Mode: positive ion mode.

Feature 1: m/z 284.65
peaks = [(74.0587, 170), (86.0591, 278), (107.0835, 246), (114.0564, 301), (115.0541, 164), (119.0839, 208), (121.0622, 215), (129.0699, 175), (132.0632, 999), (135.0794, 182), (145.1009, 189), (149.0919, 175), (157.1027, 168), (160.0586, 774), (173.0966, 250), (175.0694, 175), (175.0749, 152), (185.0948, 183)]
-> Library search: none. Formula: undetermined. RT = 14.6 min

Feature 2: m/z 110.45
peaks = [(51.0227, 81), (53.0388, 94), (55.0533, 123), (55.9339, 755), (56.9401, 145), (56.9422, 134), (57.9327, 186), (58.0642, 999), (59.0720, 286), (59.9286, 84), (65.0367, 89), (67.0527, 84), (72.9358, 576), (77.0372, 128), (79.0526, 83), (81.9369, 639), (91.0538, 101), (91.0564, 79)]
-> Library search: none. Formula: undetermined. RT = 14.6 min

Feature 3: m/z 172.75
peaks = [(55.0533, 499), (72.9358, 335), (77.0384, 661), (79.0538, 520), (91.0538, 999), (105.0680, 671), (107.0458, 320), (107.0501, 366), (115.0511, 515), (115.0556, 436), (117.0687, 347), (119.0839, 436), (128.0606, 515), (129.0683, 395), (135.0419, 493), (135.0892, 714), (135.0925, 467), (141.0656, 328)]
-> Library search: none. Formula: undetermined. RT = 14.6 min

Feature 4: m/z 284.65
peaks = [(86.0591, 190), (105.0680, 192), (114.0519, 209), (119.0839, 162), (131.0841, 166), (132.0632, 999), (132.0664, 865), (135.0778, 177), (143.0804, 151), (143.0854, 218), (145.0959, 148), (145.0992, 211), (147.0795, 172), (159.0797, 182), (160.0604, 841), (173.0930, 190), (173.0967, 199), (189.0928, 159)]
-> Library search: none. Formula: undetermined. RT = 14.6 min

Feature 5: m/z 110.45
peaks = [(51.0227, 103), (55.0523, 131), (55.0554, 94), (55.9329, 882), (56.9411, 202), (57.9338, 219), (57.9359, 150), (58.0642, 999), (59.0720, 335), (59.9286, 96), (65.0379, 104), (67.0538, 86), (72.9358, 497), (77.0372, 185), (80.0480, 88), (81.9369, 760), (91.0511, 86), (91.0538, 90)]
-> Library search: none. Formula: undetermined. RT = 14.6 min

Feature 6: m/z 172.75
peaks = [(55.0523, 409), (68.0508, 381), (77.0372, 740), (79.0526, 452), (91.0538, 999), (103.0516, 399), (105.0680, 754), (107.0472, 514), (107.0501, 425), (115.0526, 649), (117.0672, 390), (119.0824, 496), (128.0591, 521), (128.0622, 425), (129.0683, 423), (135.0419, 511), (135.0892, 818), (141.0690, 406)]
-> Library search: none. Formula: undetermined. RT = 14.6 min

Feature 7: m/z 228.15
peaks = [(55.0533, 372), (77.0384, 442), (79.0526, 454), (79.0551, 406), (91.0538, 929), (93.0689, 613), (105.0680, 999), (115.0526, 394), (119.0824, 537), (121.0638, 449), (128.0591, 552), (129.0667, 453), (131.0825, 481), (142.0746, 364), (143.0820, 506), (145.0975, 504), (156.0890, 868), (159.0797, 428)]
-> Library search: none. Formula: undetermined. Fragments with one fitting formula: 77.0384 C6H5+. RT = 14.6 min

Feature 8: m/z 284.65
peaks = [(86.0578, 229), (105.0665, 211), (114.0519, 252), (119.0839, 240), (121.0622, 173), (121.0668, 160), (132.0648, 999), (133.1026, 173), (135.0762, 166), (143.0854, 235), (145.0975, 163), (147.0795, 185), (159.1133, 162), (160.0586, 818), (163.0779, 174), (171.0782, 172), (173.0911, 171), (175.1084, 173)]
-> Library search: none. Formula: undetermined. RT = 14.6 min

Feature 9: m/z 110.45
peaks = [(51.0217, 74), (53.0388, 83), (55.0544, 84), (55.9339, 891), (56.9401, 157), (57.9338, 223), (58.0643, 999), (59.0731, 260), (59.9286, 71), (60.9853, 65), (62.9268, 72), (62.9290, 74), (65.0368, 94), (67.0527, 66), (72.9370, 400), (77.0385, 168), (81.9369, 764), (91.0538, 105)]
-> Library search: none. Formula: undetermined. RT = 14.6 min

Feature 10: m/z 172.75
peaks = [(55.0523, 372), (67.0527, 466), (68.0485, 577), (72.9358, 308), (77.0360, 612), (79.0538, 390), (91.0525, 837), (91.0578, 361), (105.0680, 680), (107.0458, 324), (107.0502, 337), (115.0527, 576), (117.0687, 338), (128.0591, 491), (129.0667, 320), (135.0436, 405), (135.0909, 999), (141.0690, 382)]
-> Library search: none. Formula: undetermined. RT = 14.6 min

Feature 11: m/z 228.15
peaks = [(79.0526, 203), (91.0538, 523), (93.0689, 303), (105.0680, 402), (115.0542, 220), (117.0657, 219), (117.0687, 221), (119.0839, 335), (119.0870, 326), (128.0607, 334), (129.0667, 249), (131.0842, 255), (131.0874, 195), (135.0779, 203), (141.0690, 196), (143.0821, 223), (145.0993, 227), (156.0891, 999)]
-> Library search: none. Formula: undetermined. Fragments with one fitting formula: 115.0542 C9H7+. RT = 14.6 min

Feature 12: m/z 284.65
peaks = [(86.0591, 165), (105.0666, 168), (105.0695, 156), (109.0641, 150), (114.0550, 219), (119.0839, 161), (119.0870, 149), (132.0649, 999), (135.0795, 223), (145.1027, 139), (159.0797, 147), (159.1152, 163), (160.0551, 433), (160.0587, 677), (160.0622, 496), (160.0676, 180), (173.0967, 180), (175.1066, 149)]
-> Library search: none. Formula: undetermined. RT = 14.6 min

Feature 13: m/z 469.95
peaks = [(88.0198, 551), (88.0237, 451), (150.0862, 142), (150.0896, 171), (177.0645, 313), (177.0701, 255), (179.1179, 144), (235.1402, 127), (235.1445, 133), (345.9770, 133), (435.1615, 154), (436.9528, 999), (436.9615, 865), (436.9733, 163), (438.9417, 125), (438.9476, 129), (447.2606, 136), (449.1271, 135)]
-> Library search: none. Formula: undetermined. RT = 14.6 min

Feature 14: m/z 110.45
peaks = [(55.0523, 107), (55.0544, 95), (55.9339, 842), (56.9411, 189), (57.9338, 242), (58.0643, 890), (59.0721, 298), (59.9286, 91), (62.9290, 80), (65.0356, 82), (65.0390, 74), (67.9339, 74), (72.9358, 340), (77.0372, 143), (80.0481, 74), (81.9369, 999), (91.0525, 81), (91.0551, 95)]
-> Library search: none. Formula: undetermined. RT = 14.6 min

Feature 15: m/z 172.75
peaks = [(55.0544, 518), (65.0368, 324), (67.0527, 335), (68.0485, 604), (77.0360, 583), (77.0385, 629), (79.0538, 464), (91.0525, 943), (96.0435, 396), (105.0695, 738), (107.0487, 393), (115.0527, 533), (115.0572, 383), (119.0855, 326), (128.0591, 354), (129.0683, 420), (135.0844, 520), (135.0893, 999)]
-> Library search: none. Formula: undetermined. RT = 14.6 min

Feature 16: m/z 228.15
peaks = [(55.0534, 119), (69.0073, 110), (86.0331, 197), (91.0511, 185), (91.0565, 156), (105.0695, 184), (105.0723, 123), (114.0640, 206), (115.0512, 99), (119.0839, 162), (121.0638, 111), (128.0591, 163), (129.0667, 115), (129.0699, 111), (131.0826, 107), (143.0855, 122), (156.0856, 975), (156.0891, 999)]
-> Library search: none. Formula: undetermined. Fragments with one fitting formula: 143.0855 C11H11+, 129.0699 C10H9+. RT = 14.6 min

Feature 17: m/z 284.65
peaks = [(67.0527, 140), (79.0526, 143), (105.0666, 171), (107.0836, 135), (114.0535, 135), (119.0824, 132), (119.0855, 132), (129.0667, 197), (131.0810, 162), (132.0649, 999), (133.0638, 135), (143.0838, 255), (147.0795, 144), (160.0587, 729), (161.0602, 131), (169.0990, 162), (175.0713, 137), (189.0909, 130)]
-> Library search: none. Formula: undetermined. RT = 14.6 min

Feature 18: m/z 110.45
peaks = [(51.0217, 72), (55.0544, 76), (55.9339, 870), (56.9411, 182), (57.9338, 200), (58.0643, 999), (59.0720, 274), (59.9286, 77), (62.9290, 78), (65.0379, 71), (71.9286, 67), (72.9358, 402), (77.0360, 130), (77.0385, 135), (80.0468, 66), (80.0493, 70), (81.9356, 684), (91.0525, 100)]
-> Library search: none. Formula: undetermined. RT = 14.6 min

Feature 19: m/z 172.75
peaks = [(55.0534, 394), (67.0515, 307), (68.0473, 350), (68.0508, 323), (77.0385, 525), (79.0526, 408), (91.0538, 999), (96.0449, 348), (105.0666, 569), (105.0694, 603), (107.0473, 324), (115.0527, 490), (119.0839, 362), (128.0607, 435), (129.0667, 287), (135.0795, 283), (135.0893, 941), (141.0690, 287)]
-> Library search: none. Formula: undetermined. RT = 14.6 min

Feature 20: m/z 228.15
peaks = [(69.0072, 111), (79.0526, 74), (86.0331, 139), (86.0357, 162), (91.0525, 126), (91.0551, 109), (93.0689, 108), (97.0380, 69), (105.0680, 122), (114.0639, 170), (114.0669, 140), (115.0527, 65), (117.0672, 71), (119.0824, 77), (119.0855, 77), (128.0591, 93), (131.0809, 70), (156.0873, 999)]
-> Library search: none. Formula: undetermined. Fragments with one fitting formula: 119.0855 C9H11+. RT = 14.6 min

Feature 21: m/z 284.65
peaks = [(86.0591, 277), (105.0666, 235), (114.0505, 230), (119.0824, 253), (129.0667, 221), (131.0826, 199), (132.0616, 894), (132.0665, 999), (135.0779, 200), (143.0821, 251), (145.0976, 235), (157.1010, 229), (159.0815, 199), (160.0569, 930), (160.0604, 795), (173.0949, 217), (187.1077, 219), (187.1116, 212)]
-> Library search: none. Formula: undetermined. RT = 14.6 min

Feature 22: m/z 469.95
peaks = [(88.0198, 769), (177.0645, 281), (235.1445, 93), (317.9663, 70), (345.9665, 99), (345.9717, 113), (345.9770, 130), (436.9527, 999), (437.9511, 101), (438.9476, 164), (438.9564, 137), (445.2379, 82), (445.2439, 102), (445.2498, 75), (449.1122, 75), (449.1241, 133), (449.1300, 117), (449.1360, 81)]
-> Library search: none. Formula: undetermined. RT = 14.6 min

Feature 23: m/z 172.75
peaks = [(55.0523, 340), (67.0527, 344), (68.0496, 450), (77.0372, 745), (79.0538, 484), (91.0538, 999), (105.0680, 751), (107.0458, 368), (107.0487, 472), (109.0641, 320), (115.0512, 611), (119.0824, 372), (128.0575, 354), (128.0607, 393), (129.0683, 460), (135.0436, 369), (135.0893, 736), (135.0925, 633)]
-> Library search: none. Formula: undetermined. RT = 14.6 min

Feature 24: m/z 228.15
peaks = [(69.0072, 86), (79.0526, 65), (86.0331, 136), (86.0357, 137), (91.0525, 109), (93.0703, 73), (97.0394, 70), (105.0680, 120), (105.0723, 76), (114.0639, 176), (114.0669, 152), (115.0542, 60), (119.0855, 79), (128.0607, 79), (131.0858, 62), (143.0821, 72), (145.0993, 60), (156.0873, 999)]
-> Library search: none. Formula: undetermined. Fragments with one fitting formula: 131.0858 C10H11+, 119.0855 C9H11+, 115.0542 C9H7+, 93.0703 C7H9+. RT = 14.6 min

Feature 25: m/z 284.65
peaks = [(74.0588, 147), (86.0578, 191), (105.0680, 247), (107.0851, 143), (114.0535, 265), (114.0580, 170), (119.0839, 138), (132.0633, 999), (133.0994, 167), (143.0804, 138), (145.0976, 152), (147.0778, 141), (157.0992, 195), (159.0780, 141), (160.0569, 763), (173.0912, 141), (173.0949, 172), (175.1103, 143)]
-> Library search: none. Formula: undetermined. RT = 14.6 min

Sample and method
Species named by the depositors: Water
Run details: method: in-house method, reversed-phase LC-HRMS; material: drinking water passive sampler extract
Tags: Network
